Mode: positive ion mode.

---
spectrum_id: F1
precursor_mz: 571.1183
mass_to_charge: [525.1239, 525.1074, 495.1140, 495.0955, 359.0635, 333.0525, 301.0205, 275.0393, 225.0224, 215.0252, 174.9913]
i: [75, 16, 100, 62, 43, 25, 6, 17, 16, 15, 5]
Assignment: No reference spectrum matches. Formula: undetermined. Retention 1.0 min.

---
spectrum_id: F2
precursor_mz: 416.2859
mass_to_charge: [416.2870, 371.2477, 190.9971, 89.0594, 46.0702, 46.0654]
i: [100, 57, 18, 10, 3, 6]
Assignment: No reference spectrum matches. Tentative formulas, best first: C22H42NO4S+, score 0.09. Small ions: 89.0594 C4H9O2+, 46.0654 C2H8N+. Retention 2.3 min.

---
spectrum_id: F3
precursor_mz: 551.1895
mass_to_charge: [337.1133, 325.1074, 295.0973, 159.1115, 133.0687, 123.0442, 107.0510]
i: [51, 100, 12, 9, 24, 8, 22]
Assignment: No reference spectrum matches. Tentative formulas, best first: C22H35N2O12S+, score 0.14. Retention 4.0 min.

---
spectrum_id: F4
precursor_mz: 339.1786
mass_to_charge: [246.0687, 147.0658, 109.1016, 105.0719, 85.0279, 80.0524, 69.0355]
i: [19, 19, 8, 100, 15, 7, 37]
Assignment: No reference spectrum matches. Tentative formulas, best first: C18H27O6+, score 0.40; C16H28NaO6+, score 0.09. Small ions: 69.0355 C4H5O+. Retention 4.8 min.

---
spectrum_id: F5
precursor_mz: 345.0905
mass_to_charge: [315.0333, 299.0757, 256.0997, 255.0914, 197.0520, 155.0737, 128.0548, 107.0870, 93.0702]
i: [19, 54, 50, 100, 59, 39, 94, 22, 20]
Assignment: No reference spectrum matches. Tentative formulas, best first: C17H17N2O4S+, score 0.46. Small ions: 107.0870 C8H11+. Retention 5.0 min.

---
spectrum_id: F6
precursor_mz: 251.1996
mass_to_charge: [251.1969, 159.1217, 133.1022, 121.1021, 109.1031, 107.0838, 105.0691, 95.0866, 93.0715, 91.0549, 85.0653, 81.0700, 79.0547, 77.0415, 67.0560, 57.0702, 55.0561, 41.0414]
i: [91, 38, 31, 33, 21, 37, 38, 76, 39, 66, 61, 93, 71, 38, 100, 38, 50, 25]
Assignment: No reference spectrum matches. Tentative formulas, best first: C16H27O2+, score 0.61. If C16H27O2+: fragments: 133.1022 C10H13+, 121.1021 C9H13+, 109.1031 C8H13+, 105.0691 C8H9+, 95.0866 C7H11+, 93.0715 C7H9+, 91.0549 C7H7+, 85.0653 C5H9O+, 81.0700 C6H9+, 79.0547 C6H7+, 67.0560 C5H7+, 57.0702 C4H9+, 55.0561 C4H7+. Retention 5.2 min.

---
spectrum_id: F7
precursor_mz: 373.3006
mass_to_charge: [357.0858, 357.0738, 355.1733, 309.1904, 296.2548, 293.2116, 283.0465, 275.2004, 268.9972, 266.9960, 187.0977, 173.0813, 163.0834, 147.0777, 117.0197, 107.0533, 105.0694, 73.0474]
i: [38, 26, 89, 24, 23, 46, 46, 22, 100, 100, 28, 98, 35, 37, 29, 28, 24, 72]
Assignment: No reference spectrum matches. Formula: undetermined. Retention 5.3 min.

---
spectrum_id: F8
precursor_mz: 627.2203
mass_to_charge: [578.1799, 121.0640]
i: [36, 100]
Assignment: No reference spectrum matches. Tentative formulas, best first: C24H39N2O17+, score 0.11. Retention 5.6 min.

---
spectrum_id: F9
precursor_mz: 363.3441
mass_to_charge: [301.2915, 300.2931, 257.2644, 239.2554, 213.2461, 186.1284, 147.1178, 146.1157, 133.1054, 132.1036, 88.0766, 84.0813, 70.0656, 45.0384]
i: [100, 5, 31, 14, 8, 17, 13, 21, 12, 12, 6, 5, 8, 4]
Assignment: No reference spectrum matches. Formula: undetermined. Small ions: 88.0766 C4H10NO+, 84.0813 C5H10N+, 70.0656 C4H8N+. Retention 5.7 min.

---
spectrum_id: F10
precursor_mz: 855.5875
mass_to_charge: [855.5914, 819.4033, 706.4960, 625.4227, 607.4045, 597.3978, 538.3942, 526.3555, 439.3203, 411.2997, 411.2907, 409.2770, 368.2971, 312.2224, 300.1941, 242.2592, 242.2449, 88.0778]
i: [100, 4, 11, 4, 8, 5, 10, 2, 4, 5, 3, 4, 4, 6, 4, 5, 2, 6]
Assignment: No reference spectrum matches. Formula: undetermined. Small ions: 88.0778 C4H10NO+. Retention 6.0 min.

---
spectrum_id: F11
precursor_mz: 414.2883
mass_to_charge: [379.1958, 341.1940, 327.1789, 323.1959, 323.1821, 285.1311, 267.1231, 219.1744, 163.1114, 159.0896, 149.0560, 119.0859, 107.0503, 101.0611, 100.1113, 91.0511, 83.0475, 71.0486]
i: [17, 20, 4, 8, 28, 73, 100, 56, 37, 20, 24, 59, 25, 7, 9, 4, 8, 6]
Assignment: Ion formula probably C22H40NO6+. Retention 6.1 min.
Peak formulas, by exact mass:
71.0486 C4H7O+
83.0475 C5H7O+
101.0611 C5H9O2+
107.0503 C7H7O+
119.0859 C9H11+
163.1114 C11H15O+
219.1744 C15H23O+
285.1311 C14H21O6+
327.1789 C17H27O6+ loss of C5H13N
341.1940 C18H29O6+ loss of C4H11N

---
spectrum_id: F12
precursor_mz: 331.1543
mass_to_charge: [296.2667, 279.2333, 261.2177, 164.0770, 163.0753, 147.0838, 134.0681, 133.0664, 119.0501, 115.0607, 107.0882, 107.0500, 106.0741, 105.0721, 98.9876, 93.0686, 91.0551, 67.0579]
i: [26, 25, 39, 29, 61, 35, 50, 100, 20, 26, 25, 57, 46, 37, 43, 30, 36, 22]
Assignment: Ion formula probably C19H23O5+. Retention 6.2 min.

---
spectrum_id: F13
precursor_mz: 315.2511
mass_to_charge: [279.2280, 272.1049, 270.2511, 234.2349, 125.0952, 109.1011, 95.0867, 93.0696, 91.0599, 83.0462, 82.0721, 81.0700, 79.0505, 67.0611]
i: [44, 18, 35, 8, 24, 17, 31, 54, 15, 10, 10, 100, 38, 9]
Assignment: Ion formula probably C18H35O4+. Retention 6.5 min.
Peak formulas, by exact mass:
81.0700 C6H9+
93.0696 C7H9+
95.0867 C7H11+
109.1011 C8H13+
125.0952 C8H13O+

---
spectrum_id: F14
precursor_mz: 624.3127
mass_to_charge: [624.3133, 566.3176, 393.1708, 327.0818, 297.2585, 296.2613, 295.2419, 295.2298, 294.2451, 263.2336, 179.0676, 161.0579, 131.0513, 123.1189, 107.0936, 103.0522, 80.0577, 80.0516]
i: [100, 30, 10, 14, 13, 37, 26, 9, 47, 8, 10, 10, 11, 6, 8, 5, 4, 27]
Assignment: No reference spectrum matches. Formula: undetermined. Small ions: 123.1189 C9H15+, 80.0516 C5H6N+. Retention 6.7 min.

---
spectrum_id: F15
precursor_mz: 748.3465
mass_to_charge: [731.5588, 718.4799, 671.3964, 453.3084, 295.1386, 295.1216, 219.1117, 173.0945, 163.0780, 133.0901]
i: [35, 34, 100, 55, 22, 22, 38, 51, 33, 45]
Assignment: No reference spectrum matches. Tentative formulas, best first: C41H54N3O6S2+, score 0.17. Retention 7.0 min.

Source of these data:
Mass spectrometer: TripleTOF 5600
Sample metadata: method: positive mode, TripleTOF 5600; run type: pooled QC
Project: Nitrogen deposition soil samples
